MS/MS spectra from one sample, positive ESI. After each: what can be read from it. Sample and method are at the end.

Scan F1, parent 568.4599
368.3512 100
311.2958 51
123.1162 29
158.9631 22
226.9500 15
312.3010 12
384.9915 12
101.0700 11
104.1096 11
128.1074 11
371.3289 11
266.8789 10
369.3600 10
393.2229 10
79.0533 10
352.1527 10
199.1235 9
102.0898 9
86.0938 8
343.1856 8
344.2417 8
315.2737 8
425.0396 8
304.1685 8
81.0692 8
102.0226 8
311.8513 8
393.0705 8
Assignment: Ion formula probably C33H62NO6+. This scan alone may not settle the call. Retention time: 6.5 min.

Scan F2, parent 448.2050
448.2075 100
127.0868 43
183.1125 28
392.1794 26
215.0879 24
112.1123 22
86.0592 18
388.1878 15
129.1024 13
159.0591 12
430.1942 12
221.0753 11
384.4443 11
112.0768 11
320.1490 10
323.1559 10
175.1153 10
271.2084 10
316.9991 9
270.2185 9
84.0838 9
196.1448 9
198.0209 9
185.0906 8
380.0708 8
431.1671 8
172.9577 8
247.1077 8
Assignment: Mass differences fit H2O to 430.1942. Low-mass fragments fit 129.1024 C6H13N2O+, 127.0868 C6H11N2O+, 112.1123 C7H14N+, 86.0592 C4H8NO+. Retention time: 1.6 min.

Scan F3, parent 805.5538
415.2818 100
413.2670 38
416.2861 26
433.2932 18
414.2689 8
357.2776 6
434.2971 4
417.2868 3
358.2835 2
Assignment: Ion formula probably C48H78NaO8+. Class: Steroids and steroid derivatives. Retention time: 6.0 min.
Peaks: 357.2776 C24H37O2+
Chance of each structure for C48H78O8 [M+Na]+: CC(CCC(=O)OC1CCC2(C)C(C1)CC(O)C1C2CC(O)C2(C)C(C(C)CCC(=O)O)CCC12)C1CCC2C3CCC4CC(O)CCC4(C)C3CC(O)C12C, p=13% | CC(CCC(=O)OC1CCC2(C)C(C1)CC(O)C1C2CC(O)C2(C)C(C(C)CCC(=O)O)CCC12)C1CCC2C3C(O)CC4CC(O)CCC4(C)C3CCC12C, p=11% | something else, p=76%

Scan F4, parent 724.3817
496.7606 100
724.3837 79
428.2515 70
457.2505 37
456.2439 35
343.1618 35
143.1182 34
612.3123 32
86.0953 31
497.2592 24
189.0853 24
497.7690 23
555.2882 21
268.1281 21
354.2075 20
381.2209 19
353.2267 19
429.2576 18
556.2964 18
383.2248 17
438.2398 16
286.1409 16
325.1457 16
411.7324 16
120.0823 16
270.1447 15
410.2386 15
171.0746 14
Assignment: Low-mass fragments fit 143.1182 C7H15N2O+, 86.0953 C5H12N+. Often a marker: 86.0953 (leucine or isoleucine immonium); isomers are possible. Retention time: 2.4 min.

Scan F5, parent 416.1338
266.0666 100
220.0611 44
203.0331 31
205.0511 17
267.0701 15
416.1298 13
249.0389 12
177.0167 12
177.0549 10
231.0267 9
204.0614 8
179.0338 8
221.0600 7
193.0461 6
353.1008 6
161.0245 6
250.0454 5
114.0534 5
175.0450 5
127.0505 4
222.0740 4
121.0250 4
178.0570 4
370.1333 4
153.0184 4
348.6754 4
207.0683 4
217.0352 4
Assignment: Unknown. Retention time: 2.9 min.

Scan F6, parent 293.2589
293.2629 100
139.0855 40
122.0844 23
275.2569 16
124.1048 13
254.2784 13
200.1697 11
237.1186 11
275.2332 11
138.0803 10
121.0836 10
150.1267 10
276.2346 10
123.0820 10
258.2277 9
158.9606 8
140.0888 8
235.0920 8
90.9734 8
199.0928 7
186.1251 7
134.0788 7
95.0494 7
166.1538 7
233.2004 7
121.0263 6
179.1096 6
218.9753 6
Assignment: Low-mass fragments fit 150.1267 C10H16N+, 95.0494 C6H7O+. Retention time: 6.8 min.

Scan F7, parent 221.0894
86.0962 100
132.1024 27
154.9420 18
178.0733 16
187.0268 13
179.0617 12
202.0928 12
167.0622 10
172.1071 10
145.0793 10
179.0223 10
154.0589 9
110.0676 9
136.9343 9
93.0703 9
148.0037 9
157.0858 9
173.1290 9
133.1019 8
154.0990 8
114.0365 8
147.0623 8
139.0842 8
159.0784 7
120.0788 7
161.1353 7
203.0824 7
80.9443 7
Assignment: Ion C9H14N2NaO3+, likely [M+Na]+ of C9H14N2O3; structure open. Another ion of the same compound would help confirm this. Retention time: 1.1 min.
Peaks: 157.0858 C8H13O3+ (CHN2Na lost) | 139.0842 C5H12N2NaO+ (C4H2O2 lost) | 120.0788 C6H11NNa+ (C3H3NO3 lost) | 93.0703 C7H9+ (C2H5N2NaO3 lost) | 86.0962 C5H12N+ (C4H2NNaO3 lost)

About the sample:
Organism: Parabacteroides
MS platform: maXis
Study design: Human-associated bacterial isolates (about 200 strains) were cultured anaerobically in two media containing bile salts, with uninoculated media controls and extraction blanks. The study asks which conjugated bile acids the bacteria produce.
Medium: fecal culture medium with bile salts
Time: 72 h anaerobic incubation
Method: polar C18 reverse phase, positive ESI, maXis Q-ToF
Material: bacterial culture
Extract: methanol
Strain: Parabacteroides sp. 31_2
Study: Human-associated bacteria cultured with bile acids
